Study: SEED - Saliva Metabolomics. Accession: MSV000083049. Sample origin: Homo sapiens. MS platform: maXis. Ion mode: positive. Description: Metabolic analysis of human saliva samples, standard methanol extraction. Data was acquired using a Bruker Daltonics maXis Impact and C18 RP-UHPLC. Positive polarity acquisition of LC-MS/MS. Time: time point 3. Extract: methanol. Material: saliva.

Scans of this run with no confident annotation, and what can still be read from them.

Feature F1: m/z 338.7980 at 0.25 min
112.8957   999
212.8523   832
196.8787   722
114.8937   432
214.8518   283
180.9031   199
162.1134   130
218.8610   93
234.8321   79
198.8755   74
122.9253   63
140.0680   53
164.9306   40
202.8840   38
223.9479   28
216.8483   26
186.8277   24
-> Likely inorganic or metal-containing ion.

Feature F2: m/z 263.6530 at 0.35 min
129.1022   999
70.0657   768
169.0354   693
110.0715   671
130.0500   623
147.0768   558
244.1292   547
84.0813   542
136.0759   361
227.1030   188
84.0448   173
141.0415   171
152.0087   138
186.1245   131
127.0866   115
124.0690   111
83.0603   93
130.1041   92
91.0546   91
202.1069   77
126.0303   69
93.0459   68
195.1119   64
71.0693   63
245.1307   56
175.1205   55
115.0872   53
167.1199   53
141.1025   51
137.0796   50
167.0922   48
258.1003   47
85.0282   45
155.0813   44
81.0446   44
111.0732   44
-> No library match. No formula scored well.

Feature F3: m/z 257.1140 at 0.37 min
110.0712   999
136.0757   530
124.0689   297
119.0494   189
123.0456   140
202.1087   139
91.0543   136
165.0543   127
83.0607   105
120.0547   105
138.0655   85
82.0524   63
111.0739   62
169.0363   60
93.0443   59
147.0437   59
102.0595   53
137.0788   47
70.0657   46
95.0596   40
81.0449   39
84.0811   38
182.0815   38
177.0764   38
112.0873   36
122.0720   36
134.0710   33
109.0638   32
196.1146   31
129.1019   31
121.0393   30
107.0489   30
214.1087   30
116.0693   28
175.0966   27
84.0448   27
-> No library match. Tentative formulas, best first: C12H13N6O+ (score 0.11, explains 66%). By mass alone: 138.0655 C6H8N3O+, 120.0547 C6H6N3+, 93.0443 C5H5N2+, 91.0543 C7H7+, 83.0607 C4H7N2+.

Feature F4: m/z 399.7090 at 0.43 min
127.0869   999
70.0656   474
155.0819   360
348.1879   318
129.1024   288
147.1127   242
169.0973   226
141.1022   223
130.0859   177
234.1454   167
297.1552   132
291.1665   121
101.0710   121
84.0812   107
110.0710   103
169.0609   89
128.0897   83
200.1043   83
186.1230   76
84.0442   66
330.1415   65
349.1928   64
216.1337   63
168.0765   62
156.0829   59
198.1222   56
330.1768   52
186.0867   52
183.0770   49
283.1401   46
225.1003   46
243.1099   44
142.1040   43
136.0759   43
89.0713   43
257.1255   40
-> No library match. No formula scored well. By mass alone: 168.0765 C7H10N3O2+, 147.1127 C6H15N2O2+, 127.0869 C6H11N2O+, 110.0710 C5H8N3+, 101.0710 C4H9N2O+, 84.0812 C5H10N+, 84.0442 C4H6NO+, 70.0656 C4H8N+. Commonly read as 70.0656 (proline immonium), though other structures fit.

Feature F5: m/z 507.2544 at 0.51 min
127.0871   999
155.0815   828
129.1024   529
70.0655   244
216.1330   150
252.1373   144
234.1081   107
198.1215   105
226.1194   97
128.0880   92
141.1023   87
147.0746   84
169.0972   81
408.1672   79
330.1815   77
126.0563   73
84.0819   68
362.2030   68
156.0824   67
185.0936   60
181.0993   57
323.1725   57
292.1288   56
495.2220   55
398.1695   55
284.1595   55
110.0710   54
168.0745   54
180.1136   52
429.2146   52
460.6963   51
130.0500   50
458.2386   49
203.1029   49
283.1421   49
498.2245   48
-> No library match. No formula scored well. By mass alone: 127.0871 C6H11N2O+, 110.0710 C5H8N3+, 70.0655 C4H8N+. Commonly read as 70.0655 (proline immonium), though other structures fit.

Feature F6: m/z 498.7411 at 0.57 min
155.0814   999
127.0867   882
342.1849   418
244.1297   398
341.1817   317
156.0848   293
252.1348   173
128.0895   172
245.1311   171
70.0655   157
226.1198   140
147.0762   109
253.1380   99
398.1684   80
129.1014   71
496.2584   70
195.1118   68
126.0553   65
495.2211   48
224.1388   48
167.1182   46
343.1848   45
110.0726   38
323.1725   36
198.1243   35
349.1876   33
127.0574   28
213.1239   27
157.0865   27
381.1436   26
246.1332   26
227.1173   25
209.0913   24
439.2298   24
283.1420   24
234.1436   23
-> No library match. No formula scored well. By mass alone: 147.0762 C5H11N2O3+, 127.0867 C6H11N2O+, 126.0553 C6H8NO2+, 70.0655 C4H8N+. Commonly read as 70.0655 (proline immonium), though other structures fit.

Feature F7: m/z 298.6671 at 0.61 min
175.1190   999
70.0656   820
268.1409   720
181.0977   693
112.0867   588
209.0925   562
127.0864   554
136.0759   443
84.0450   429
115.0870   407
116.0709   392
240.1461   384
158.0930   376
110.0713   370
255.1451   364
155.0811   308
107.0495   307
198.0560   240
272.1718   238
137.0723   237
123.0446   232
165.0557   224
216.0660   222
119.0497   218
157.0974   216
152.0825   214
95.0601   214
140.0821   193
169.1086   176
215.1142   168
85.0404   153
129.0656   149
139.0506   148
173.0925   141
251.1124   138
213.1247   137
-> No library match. No formula scored well. By mass alone: 95.0601 C5H7N2+, 85.0404 C3H5N2O+, 84.0450 C4H6NO+, 70.0656 C4H8N+. Commonly read as 84.0450 (glutamate or glutamine fragment), 70.0656 (proline immonium), though other structures fit.

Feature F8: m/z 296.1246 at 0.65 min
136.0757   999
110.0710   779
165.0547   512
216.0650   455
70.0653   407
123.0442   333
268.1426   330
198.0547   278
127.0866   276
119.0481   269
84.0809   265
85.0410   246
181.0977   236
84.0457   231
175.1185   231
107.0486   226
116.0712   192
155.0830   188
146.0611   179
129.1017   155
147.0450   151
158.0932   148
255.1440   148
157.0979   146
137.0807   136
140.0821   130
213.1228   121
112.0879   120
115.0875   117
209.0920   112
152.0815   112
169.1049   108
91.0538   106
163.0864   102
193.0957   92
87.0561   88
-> C13H18N3O5+; most likely C13H17N3O5 as [M+H]+. No structure assigned.
Possible structures for C13H17N3O5 [M+H]+ (probability): Asparaginyl-Tyrosine, NC(=O)CC(N)C(=O)NC(Cc1ccc(O)cc1)C(=O)O, p=0.23; something else, p=0.77
Peaks: 70.0653: C4H8N+; 84.0809: C5H10N+; 87.0561: C3H7N2O+; 91.0538: C7H7+; 107.0486: C7H7O+; 110.0710: C5H8N3+; 115.0875: C5H11N2O+; 116.0712: C5H10NO2+; 119.0481: C6H5N3+•; 123.0442: C7H7O2+; 127.0866: C6H11N2O+; 136.0757: C8H10NO+; 140.0821: C6H10N3O+; 147.0450: C9H7O2+; 152.0815: C7H10N3O+; 157.0979: C7H13N2O2+; 158.0932: C6H12N3O2+; 163.0864: C9H11N2O+; 165.0547: C9H9O3+; 181.0977: C9H13N2O2+; 198.0547: C12H8NO2+; 209.0920: C10H13N2O3+; 213.1228: C10H17N2O3+; 216.0650: C12H10NO3+

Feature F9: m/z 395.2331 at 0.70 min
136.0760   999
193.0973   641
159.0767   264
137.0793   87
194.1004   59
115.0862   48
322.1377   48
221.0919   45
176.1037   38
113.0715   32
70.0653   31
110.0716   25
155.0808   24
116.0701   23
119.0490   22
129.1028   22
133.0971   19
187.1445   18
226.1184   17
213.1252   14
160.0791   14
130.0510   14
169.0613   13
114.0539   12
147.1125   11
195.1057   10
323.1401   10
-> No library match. Tentative formulas, best first: C24H31N2O3+ (score 0.29, explains 77%). By mass alone: 136.0760 C8H10NO+. Commonly read as 136.0760 (tyrosine immonium), though other structures fit.

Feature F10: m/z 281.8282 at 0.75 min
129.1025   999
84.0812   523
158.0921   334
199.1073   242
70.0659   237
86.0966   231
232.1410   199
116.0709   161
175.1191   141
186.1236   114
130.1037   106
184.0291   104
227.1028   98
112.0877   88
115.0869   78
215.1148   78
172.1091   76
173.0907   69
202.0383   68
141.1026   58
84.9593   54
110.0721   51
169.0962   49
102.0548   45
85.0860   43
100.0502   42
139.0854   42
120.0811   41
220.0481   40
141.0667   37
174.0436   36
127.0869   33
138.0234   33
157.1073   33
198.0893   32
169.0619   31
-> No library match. No formula scored well. By mass alone: 70.0659 C4H8N+. Commonly read as 70.0659 (proline immonium), though other structures fit.

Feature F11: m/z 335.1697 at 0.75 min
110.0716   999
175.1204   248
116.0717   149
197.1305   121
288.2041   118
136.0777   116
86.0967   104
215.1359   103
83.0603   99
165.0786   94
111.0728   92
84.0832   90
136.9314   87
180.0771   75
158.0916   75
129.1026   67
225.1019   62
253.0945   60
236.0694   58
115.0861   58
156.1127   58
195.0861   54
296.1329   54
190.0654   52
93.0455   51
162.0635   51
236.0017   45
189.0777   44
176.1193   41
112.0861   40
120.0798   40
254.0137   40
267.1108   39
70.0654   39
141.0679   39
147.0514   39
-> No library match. No formula scored well. By mass alone: 158.0916 C6H12N3O2+, 156.1127 C7H14N3O+, 115.0861 C5H11N2O+, 86.0967 C5H12N+, 83.0603 C4H7N2+.

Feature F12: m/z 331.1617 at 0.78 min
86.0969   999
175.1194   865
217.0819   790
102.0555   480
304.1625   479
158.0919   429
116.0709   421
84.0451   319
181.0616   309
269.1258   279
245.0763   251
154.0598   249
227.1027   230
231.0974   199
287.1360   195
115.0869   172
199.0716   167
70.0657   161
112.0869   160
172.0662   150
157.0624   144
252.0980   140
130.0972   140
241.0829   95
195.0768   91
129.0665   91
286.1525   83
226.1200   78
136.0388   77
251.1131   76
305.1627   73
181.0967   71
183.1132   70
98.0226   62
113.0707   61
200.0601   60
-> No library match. No formula scored well. By mass alone: 158.0919 C6H12N3O2+, 130.0972 C5H12N3O+, 116.0709 C5H10NO2+, 115.0869 C5H11N2O+, 113.0707 C5H9N2O+, 102.0555 C4H8NO2+, 86.0969 C5H12N+, 84.0451 C4H6NO+, 70.0657 C4H8N+. Commonly read as 86.0969 (leucine or isoleucine immonium), 84.0451 (glutamate or glutamine fragment), 70.0657 (proline immonium), though other structures fit.

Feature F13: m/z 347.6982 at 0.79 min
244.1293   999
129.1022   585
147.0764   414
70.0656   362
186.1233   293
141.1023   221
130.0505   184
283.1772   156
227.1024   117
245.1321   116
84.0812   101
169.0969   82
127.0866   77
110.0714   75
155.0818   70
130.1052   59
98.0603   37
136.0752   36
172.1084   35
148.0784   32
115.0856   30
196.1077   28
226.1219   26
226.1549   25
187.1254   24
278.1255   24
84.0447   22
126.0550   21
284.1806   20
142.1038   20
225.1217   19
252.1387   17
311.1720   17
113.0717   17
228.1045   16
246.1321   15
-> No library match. No formula scored well. By mass alone: 147.0764 C5H11N2O3+, 141.1023 C7H13N2O+, 130.0505 C5H8NO3+, 84.0812 C5H10N+, 70.0656 C4H8N+. Commonly read as 70.0656 (proline immonium), though other structures fit.

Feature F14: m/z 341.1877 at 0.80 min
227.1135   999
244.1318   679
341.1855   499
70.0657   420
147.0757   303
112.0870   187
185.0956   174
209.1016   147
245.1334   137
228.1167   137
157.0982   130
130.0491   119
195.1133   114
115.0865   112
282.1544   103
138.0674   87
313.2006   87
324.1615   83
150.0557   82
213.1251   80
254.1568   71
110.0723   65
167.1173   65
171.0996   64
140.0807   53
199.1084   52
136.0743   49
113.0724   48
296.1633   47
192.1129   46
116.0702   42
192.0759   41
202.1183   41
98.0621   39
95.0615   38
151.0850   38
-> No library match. No formula scored well. By mass alone: 147.0757 C5H11N2O3+, 130.0491 C5H8NO3+, 115.0865 C5H11N2O+, 70.0657 C4H8N+. Commonly read as 70.0657 (proline immonium), though other structures fit.

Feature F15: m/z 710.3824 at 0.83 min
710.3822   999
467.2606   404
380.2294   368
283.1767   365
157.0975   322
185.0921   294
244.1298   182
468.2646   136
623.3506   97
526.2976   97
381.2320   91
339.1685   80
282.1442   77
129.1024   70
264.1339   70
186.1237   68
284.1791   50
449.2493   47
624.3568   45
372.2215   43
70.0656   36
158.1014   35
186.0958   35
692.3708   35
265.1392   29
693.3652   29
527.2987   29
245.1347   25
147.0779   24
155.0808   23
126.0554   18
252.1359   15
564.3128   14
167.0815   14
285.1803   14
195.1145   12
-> C31H52N9O10+; most likely C31H51N9O10 as [M+H]+. No structure assigned.
Possible structures for C31H51N9O10 [M+H]+ (probability): NCCCCC(NC(=O)CNC(=O)C1CCCN1C(=O)C1CCCN1C(=O)C(N)CO)C(=O)N1CCCC1C(=O)NC(CCC(N)=O)C(=O)O (in silico), p=0.19; something else, p=0.81
Peaks: 70.0656: C4H8N+; 126.0554: C6H8NO2+; 155.0808: C7H11N2O2+; 157.0975: C7H13N2O2+; 185.0921: C8H13N2O3+; 186.1237: C8H16N3O2+; 264.1339: C13H18N3O3+; 282.1442: C13H20N3O4+; 526.2976: C23H40N7O7+; 623.3506: C28H47N8O8+; 692.3708: C31H50N9O9+; 710.3822: C31H52N9O10+ precursor

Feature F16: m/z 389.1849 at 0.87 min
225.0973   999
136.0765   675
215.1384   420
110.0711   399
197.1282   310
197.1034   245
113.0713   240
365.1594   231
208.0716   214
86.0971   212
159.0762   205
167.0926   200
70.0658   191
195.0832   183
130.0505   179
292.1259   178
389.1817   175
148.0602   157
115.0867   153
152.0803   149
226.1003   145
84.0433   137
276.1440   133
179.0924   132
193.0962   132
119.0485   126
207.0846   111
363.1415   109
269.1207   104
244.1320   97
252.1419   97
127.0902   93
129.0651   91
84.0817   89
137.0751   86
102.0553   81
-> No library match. No formula scored well. By mass alone: 159.0762 C6H11N2O3+, 136.0765 C8H10NO+, 130.0505 C5H8NO3+, 129.0651 C5H9N2O2+, 115.0867 C5H11N2O+, 113.0713 C5H9N2O+, 110.0711 C5H8N3+, 102.0553 C4H8NO2+, 86.0971 C5H12N+, 84.0817 C5H10N+, 70.0658 C4H8N+. Commonly read as 136.0765 (tyrosine immonium), 110.0711 (histidine immonium), 86.0971 (leucine or isoleucine immonium), though other structures fit.
